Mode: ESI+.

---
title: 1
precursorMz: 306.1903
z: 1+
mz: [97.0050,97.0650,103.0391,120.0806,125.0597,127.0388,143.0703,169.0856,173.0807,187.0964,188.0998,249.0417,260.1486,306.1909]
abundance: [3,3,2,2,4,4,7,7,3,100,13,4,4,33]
Ion formula probably C12H29NNaO6+. Another ion of the same compound would help confirm this. Estimated probability 0.85. tR 1.1 min.
Annotated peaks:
m/z 306.1909 precursor
m/z 187.0964 C9H15O4+ loss of C3H14NNaO2
m/z 169.0856 C9H13O3+ loss of C3H16NNaO3
m/z 143.0703 C7H11O3+ loss of C5H18NNaO3
m/z 125.0597 C7H9O2+ loss of C5H20NNaO4

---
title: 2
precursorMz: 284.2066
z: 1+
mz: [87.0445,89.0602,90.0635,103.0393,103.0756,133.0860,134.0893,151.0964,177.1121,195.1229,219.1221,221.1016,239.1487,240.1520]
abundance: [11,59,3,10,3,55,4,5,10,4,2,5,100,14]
[M+NH4]+ of C12H26O6; best candidate, uncertain: 3,6,9,12,15-Pentaoxaheptadecan-1-ol, CCOCCOCCOCCOCCOCCO. Likely class: Organooxygen compounds. Estimated probability 0.54. tR 1.1 min.
Annotated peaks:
m/z 239.1487 C10H23O6+ loss of C2H7N
m/z 195.1229 C8H19O5+ loss of C4H11NO
m/z 151.0964 C6H15O4+ loss of C6H15NO2
m/z 103.0393 C4H7O3+ loss of C8H23NO3
m/z 89.0602 C4H9O2+ loss of C8H21NO4
m/z 87.0445 C4H7O2+ loss of C8H23NO4
Structure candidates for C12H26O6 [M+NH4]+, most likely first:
0.54 3,6,9,12,15-Pentaoxaheptadecan-1-ol, CCOCCOCCOCCOCCOCCO
0.46 not listed

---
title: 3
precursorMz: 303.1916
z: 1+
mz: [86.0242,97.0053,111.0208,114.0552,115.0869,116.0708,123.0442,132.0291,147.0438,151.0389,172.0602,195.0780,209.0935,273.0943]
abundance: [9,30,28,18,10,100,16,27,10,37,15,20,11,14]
Likely formula C14H26N2O5 ([M+H]+, ion C14H27N2O5+). Likely class: Carboxylic acids and derivatives. A better scan would help confirm this. Estimated probability 0.89. tR 1.1 min.
Annotated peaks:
m/z 172.0602 C7H10NO4+ loss of C7H17NO
m/z 151.0389 C8H7O3+ loss of C6H20N2O2
m/z 147.0438 C9H7O2+ loss of C5H20N2O3
m/z 132.0291 C4H6NO4+ loss of C10H21NO
m/z 123.0442 C7H7O2+ loss of C7H20N2O3
m/z 116.0708 C5H10NO2+ loss of C9H17NO3
m/z 115.0869 C5H11N2O+ loss of C9H16O4
m/z 114.0552 C5H8NO2+ loss of C9H19NO3
m/z 86.0242 C3H4NO2+
Structure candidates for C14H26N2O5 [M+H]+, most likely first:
0.23 9-[[(1S)-4-amino-1-carboxybutyl]amino]-9-oxononanoic acid, NCCCC(NC(=O)CCCCCCCC(=O)O)C(=O)O
0.77 not listed

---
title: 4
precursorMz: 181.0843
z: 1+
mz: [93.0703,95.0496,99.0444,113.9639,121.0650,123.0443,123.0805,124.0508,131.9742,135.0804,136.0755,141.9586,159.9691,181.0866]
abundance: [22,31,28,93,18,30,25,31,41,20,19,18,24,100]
Likely formula C10H12O3 ([M+H]+, ion C10H13O3+). Estimated probability 0.76. tR 1.2 min.
Annotated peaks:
m/z 181.0866 precursor
m/z 135.0804 C9H11O+ loss of CH2O2
m/z 123.0805 C8H11O+ loss of C2H2O2
m/z 123.0443 C7H7O2+ loss of C3H6O
m/z 121.0650 C8H9O+ loss of C2H4O2
m/z 99.0444 C5H7O2+ loss of C5H6O
m/z 95.0496 C6H7O+ loss of C4H6O2
m/z 93.0703 C7H9+ loss of C3H4O3

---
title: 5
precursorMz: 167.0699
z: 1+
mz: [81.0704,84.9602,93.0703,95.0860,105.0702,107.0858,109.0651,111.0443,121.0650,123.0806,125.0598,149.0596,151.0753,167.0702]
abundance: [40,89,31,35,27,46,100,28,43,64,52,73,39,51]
Likely formula C9H10O3 ([M+H]+, ion C9H11O3+). Estimated probability 0.82. tR 1.2 min.
Annotated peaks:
m/z 167.0702 precursor
m/z 149.0596 C9H9O2+ loss of H2O
m/z 125.0598 C7H9O2+ loss of C2H2O
m/z 123.0806 C8H11O+ loss of CO2
m/z 121.0650 C8H9O+ loss of CH2O2
m/z 111.0443 C6H7O2+ loss of C3H4O
m/z 109.0651 C7H9O+ loss of C2H2O2
m/z 105.0702 C8H9+ loss of CH2O3
m/z 95.0860 C7H11+ loss of C2O3
m/z 93.0703 C7H9+ loss of C2H2O3
m/z 81.0704 C6H9+ loss of C3H2O3
Structure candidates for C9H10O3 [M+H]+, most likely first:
0.06 3-phenyllactic acid, O=C(O)C(O)Cc1ccccc1
0.04 3-[5-(hydroxymethyl)furan-2-yl]-2-methylprop-2-enal, CC(C=O)=Cc1ccc(CO)o1
0.90 not listed

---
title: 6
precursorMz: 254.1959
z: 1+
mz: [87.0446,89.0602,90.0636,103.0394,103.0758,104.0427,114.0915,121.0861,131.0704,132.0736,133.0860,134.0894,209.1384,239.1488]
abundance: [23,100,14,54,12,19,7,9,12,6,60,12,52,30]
Likely formula C11H24O5 ([M+NH4]+, ion C11H28NO5+). Likely class: Organooxygen compounds. Estimated probability 0.73. tR 1.2 min.
Annotated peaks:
m/z 209.1384 C9H21O5+ loss of C2H7N
m/z 131.0704 C6H11O3+ loss of C5H17NO2
m/z 121.0861 C5H13O3+ loss of C6H15NO2
m/z 103.0758 C5H11O2+ loss of C6H17NO3
m/z 103.0394 C4H7O3+ loss of C7H21NO2
m/z 89.0602 C4H9O2+ loss of C7H19NO3
m/z 87.0446 C4H7O2+ loss of C7H21NO3

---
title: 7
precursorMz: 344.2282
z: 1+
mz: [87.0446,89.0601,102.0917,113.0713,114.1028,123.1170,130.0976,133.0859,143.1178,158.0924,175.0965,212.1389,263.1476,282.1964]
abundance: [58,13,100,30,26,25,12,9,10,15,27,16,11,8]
The ion is C14H34NO8+. Likely class: Organooxygen compounds. A better scan would help confirm this. Estimated probability 0.97. tR 1.2 min.
Annotated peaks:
m/z 175.0965 C8H15O4+ loss of C6H19NO4
m/z 123.1170 C9H15+
m/z 89.0601 C4H9O2+
m/z 87.0446 C4H7O2+

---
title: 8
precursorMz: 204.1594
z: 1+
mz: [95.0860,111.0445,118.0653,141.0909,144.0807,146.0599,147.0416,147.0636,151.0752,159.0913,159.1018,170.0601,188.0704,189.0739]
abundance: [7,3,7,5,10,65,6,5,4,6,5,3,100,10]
Ion formula probably C10H22NO3+. A better scan would help confirm this. Some main peaks are unassigned, so the spectrum may be mixed. tR 1.2 min.

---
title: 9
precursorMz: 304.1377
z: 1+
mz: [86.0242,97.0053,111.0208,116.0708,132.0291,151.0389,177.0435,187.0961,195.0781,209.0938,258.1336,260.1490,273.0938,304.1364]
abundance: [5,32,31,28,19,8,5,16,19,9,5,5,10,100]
Mass differences fit CO2 to 260.1490, CH2O2 to 258.1336. Fragments with one fitting formula: 116.0708 C5H10NO2+, 86.0242 C3H4NO2+. tR 1.2 min.

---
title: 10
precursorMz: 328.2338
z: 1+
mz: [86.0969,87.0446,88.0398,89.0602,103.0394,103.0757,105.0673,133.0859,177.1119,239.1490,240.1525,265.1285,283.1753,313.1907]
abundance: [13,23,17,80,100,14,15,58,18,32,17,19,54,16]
Likely formula C14H30O7 ([M+NH4]+, ion C14H34NO7+). Likely class: Organooxygen compounds. Estimated probability 0.85. tR 1.2 min.
Annotated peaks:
m/z 283.1753 C12H27O7+ loss of C2H7N
m/z 239.1490 C10H23O6+ loss of C4H11NO
m/z 103.0757 C5H11O2+
m/z 103.0394 C4H7O3+
m/z 89.0602 C4H9O2+
m/z 87.0446 C4H7O2+
Structure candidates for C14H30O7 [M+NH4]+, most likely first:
0.38 CCOCCOCCOCCOCCOCCOCCO
0.04 CCC(O)COCCOCCOCCOCCOCCO
0.58 not listed

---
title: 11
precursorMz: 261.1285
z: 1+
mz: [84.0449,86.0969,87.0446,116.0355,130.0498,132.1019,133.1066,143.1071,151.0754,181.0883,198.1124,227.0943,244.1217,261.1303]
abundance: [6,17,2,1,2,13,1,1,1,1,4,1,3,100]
Fragments with one fitting formula: 143.1071 C8H15O2+, 130.0498 C5H8NO3+, 87.0446 C4H7O2+, 86.0969 C5H12N+, 84.0449 C4H6NO+. Commonly read as 86.0969 (leucine or isoleucine immonium), 84.0449 (glutamate or glutamine fragment), though other structures fit. tR 1.2 min.

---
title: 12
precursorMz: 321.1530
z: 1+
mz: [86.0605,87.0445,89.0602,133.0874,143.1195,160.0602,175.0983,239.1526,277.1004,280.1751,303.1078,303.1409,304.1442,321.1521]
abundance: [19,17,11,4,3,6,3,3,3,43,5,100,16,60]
Fragments with one fitting formula: 89.0602 C4H9O2+, 87.0445 C4H7O2+, 86.0605 C4H8NO+. tR 1.2 min.

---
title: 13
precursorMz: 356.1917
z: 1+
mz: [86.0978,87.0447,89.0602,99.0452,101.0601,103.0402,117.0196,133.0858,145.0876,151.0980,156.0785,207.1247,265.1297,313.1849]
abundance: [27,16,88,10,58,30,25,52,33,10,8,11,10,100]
Ion formula probably C14H30NO9+. The call may need more than this one scan. Estimated probability 0.59. tR 1.2 min.
Annotated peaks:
m/z 313.1849 C13H29O8+ loss of HNCO
m/z 265.1297 C11H21O7+ loss of C3H9NO2
m/z 207.1247 C12H17NO2+•
m/z 101.0601 C5H9O2+
m/z 99.0452 C5H7O2+
m/z 89.0602 C4H9O2+
m/z 87.0447 C4H7O2+

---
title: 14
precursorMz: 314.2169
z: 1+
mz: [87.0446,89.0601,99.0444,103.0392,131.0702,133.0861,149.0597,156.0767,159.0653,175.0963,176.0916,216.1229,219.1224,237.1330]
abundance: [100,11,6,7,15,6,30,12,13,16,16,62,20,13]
Ion formula probably C13H32NO7+. Another ion of the same compound would help confirm this. Estimated probability 0.84. tR 1.2 min.
Annotated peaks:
m/z 237.1330 C10H21O6+ loss of C3H11NO
m/z 219.1224 C10H19O5+ loss of C3H13NO2
m/z 216.1229 C10H18NO4+ loss of C3H14O3
m/z 159.0653 C7H11O4+ loss of C6H21NO3
m/z 149.0597 C9H9O2+ loss of C4H23NO5
m/z 131.0702 C6H11O3+ loss of C7H21NO4
m/z 103.0392 C4H7O3+
m/z 99.0444 C5H7O2+
m/z 89.0601 C4H9O2+
m/z 87.0446 C4H7O2+

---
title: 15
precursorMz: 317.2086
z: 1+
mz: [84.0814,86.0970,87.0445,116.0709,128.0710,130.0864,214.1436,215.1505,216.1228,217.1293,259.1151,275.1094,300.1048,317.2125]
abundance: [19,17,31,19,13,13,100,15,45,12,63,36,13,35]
Ion formula probably C15H29N2O5+. A better scan would help confirm this. Estimated probability 0.78. tR 1.2 min.
Annotated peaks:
m/z 216.1228 C10H18NO4+ loss of C5H11NO
m/z 214.1436 C11H20NO3+ loss of C4H9NO2
m/z 130.0864 C6H12NO2+ loss of C9H17NO3
m/z 128.0710 C6H10NO2+ loss of C9H19NO3
m/z 116.0709 C5H10NO2+
m/z 87.0445 C4H7O2+
m/z 86.0970 C5H12N+
m/z 84.0814 C5H10N+

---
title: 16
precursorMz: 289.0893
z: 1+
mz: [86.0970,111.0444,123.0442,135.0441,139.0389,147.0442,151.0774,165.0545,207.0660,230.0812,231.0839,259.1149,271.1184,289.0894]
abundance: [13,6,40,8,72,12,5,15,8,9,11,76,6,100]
Fragments with one fitting formula: 123.0442 C7H7O2+, 111.0444 C6H7O2+, 86.0970 C5H12N+. Commonly read as 86.0970 (leucine or isoleucine immonium), though other structures fit. tR 1.3 min.

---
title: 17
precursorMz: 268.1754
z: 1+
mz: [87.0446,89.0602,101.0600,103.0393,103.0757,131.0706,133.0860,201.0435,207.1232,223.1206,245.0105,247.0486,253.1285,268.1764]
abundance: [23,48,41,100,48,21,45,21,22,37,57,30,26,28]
Ion formula probably C11H26NO6+. Estimated probability 0.65. tR 1.3 min.
Annotated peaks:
m/z 268.1764 precursor
m/z 207.1232 C9H19O5+ loss of C2H7NO
m/z 131.0706 C6H11O3+ loss of C5H15NO3
m/z 103.0757 C5H11O2+ loss of C6H15NO4
m/z 103.0393 C4H7O3+ loss of C7H19NO3
m/z 101.0600 C5H9O2+ loss of C6H17NO4
m/z 89.0602 C4H9O2+ loss of C7H17NO4
m/z 87.0446 C4H7O2+ loss of C7H19NO4

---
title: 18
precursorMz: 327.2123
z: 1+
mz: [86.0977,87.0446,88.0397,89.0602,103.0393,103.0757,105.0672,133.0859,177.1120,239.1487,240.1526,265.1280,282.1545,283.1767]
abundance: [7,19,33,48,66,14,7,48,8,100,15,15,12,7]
Likely formula C13H27NO7 ([M+NH4]+, ion C13H31N2O7+). Estimated probability 0.78. tR 1.3 min.
Annotated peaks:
m/z 283.1767 C12H27O7+ loss of CH4N2
m/z 282.1545 C11H24NO7+ loss of C2H7N
m/z 239.1487 C10H23O6+ loss of C3H8N2O
m/z 103.0757 C5H11O2+
m/z 103.0393 C4H7O3+
m/z 89.0602 C4H9O2+
m/z 88.0397 C3H6NO2+
m/z 87.0446 C4H7O2+

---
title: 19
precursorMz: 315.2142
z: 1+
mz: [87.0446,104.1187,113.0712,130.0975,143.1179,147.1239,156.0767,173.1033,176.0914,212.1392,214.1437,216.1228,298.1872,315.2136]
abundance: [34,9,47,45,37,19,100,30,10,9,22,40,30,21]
Mass differences fit NH3 to 298.1872. Candidate ion formulas, none certain: C13H27N6O3+, score 0.62. Top candidate: [M+H]+ of C13H26N6O3. If C13H27N6O3+: fragments: 298.1872 C13H24N5O3+, 212.1392 C10H18N3O2+, 173.1033 C6H13N4O2+, 156.0767 C6H10N3O2+, 147.1239 C5H15N4O+, 143.1179 C7H15N2O+, 130.0975 C5H12N3O+, 113.0712 C5H9N2O+, 104.1187 C4H14N3+, 87.0446 C4H7O2+. tR 1.3 min.

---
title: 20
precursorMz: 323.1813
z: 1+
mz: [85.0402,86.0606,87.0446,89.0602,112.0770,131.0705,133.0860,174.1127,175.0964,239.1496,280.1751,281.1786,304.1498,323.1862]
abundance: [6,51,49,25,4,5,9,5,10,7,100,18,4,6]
Mass differences fit HNCO to 280.1751. Fragments with one fitting formula: 89.0602 C4H9O2+, 87.0446 C4H7O2+, 86.0606 C4H8NO+, 85.0402 C3H5N2O+. Commonly read as 89.0602 (polyethylene glycol unit), though other structures fit. Candidate ion formulas, none certain: C13H27N2O7+, score 0.47. tR 1.3 min.

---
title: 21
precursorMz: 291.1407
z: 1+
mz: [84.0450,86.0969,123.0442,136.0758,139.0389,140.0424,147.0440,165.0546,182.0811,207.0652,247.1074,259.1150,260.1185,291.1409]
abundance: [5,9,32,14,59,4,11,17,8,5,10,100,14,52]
Ion formula probably C11H24NaO7+. Another ion of the same compound would help confirm this. Estimated probability 0.60. tR 1.3 min.
Annotated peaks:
m/z 291.1409 precursor
m/z 259.1150 C10H20NaO6+ loss of CH4O
m/z 139.0389 C7H7O3+ loss of C4H17NaO4
m/z 123.0442 C7H7O2+ loss of C4H17NaO5

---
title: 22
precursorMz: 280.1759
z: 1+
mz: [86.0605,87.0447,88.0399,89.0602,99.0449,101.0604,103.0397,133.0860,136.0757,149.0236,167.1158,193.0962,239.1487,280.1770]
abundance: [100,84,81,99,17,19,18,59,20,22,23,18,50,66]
Ion formula probably C12H26NO6+. Another ion of the same compound would help confirm this. Estimated probability 0.68. tR 1.3 min.
Annotated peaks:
m/z 280.1770 precursor
m/z 239.1487 C10H23O6+ loss of C2H3N
m/z 136.0757 C8H10NO+ loss of C4H16O5
m/z 103.0397 C4H7O3+ loss of C8H19NO3
m/z 101.0604 C5H9O2+ loss of C7H17NO4
m/z 99.0449 C5H7O2+ loss of C7H19NO4
m/z 89.0602 C4H9O2+ loss of C8H17NO4
m/z 88.0399 C3H6NO2+ loss of C9H20O4
m/z 87.0447 C4H7O2+ loss of C8H19NO4
m/z 86.0605 C4H8NO+ loss of C8H18O5

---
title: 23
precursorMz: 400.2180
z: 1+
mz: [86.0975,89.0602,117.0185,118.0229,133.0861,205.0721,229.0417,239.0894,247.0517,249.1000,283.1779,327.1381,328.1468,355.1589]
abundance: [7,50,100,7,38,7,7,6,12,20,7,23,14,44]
Likely formula C16H30O10 ([M+NH4]+, ion C16H34NO10+). Estimated probability 0.76. tR 1.4 min.
Annotated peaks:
m/z 355.1589 C14H27O10+ loss of C2H7N
m/z 117.0185 C4H5O4+
m/z 89.0602 C4H9O2+
Structure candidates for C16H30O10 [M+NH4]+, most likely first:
0.09 CCOCCOCCOCCOC(=O)C(=O)OCCOCCOCCO (in silico)
0.04 CCOC(=O)C(=O)OCCOCCOCCOCCOCCOCCO (in silico)
0.04 CCOCCOCCOCCOCCOCCOCCOC(=O)C(=O)O (in silico)
0.83 not listed

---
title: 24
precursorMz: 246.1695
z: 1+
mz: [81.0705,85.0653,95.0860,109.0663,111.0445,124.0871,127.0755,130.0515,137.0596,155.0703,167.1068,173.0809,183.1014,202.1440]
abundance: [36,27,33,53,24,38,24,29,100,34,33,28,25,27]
Ion formula probably C12H24NO4+. tR 1.4 min.

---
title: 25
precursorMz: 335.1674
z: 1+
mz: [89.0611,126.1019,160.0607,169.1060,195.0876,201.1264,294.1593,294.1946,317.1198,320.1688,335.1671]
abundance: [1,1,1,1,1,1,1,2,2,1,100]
The ion is C13H28NaO8+. Another ion of the same compound would help confirm this. tR 1.4 min.

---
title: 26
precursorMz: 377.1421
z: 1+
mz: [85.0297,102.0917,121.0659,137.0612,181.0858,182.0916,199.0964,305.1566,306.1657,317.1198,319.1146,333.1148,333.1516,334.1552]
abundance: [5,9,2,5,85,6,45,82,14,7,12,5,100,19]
Likely formula C14H26O10 ([M+Na]+, ion C14H26NaO10+). Another ion of the same compound would help confirm this. Estimated probability 0.83. tR 1.4 min.
Annotated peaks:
m/z 333.1516 C13H26NaO8+ loss of CO2
m/z 333.1148 C12H22NaO9+ loss of C2H4O
m/z 317.1198 C12H22NaO8+ loss of C2H4O2
m/z 305.1566 C12H26NaO7+ loss of C2O3
m/z 199.0964 C10H15O4+ loss of C4H11NaO6
m/z 181.0858 C10H13O3+ loss of C4H13NaO7

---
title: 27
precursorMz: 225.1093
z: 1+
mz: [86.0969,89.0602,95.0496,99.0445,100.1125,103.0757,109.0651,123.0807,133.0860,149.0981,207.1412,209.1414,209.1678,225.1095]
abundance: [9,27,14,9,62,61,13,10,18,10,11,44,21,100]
Fragments with one fitting formula: 103.0757 C5H11O2+, 99.0445 C5H7O2+, 89.0602 C4H9O2+. Commonly read as 89.0602 (polyethylene glycol unit), though other structures fit. tR 1.4 min.

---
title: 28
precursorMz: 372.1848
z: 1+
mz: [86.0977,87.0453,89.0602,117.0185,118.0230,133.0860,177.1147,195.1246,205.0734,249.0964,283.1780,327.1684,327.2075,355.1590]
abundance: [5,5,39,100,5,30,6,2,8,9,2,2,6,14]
Likely formula C14H26O10 ([M+NH4]+, ion C14H30NO10+). Estimated probability 0.88. tR 1.4 min.
Annotated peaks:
m/z 355.1590 C14H27O10+ loss of NH3
m/z 117.0185 C4H5O4+
m/z 89.0602 C4H9O2+
Structure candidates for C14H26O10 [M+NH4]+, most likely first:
0.22 O=C(O)C(=O)OCCOCCOCCOCCOCCOCCO (in silico)
0.78 not listed

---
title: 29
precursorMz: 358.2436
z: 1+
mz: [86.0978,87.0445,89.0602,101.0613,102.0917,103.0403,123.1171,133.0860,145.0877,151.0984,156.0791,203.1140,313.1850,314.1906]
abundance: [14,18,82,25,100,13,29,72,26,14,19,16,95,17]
Ion formula probably C15H36NO8+. A better scan would help confirm this. Estimated probability 0.79. tR 1.4 min.
Annotated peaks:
m/z 313.1850 C13H29O8+ loss of C2H7N
m/z 151.0984 C9H13NO+•
m/z 123.1171 C9H15+
m/z 89.0602 C4H9O2+
m/z 87.0445 C4H7O2+

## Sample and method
Listed for the study as a whole: Homo sapiens, environmental samples
Acquired on: Orbitrap (Q-Exactive)
Preparation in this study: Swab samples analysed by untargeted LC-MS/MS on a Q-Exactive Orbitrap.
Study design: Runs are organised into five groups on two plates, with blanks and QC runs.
Material: swab
Repository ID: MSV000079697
